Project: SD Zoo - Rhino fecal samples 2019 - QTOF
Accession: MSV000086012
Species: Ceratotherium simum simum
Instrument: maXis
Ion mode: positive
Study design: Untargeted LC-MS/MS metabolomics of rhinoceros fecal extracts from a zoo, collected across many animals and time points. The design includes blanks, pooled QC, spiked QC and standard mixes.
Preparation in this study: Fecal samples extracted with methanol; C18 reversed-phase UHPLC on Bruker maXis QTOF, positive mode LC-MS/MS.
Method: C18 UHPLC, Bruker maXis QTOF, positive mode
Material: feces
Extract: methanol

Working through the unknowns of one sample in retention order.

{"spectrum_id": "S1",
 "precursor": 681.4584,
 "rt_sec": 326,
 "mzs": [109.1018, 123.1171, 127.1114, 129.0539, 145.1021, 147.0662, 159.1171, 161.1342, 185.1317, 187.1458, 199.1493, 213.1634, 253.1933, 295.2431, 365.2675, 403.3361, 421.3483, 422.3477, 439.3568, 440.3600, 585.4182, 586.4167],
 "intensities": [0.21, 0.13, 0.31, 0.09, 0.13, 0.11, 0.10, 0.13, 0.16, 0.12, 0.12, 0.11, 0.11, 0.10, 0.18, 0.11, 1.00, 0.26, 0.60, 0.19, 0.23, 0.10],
 "ion": ["C8H13+", "C9H15+", "C8H15O+", "C6H9O3+", "C11H13+", "C6H11O4+", "C12H15+", "", "C14H17+", "", "C15H19+", "C16H21+", "", "C22H31+", "C22H37O4+", "", "", "", "C30H47O2+", "", "C36H57O6+ loss of C2H8O4", ""]}
Result: Ion C38H65O10+, likely [M+H]+ of C38H64O10; structure open. Class: Steroids and steroid derivatives.
Structure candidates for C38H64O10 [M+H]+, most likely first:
CC(=O)OC1CC2(C)C3CC(O)C4C(C)(C)C(OC5OC(C)C(O)C(O)C5O)CCC45CC35CCC2(C)C1C(C)CCC(O)C(C)(C)O (in silico) 11%
not listed 89%

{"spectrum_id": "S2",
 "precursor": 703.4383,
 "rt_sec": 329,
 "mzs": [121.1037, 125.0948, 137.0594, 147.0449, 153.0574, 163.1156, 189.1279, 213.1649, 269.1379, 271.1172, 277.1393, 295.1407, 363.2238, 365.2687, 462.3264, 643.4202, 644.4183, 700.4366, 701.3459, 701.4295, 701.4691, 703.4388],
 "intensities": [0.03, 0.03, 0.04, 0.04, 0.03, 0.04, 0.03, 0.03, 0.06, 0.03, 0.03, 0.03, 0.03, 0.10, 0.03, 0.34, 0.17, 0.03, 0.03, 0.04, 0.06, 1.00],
 "ion": ["", "C6H14NaO+", "C8H9O2+", "C9H7O2+", "", "", "C13H17O+", "C16H21+", "", "", "", "C12H23O8+", "", "", "", "C36H60NaO8+ loss of C2H4O2", "", "", "", "", "", "C38H64NaO10+ (precursor)"]}
Result: Ion formula probably C38H64NaO10+.

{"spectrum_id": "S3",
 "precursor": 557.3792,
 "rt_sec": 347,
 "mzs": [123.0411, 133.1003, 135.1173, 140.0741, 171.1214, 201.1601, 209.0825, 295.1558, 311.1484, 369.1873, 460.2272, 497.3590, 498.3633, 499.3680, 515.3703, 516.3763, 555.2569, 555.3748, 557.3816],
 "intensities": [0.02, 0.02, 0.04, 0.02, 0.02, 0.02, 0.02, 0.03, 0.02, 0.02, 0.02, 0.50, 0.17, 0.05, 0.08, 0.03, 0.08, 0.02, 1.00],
 "ion": ["C5H8NaO2+", "", "C10H15+", "", "", "", "", "C16H23O5+", "", "", "", "C30H50NaO4+ loss of C2H4O2", "", "", "C30H52NaO5+ loss of C2H2O", "", "", "", "C32H54NaO6+ (precursor)"]}
Result: Ion formula probably C32H54NaO6+. This scan alone may not settle the call.
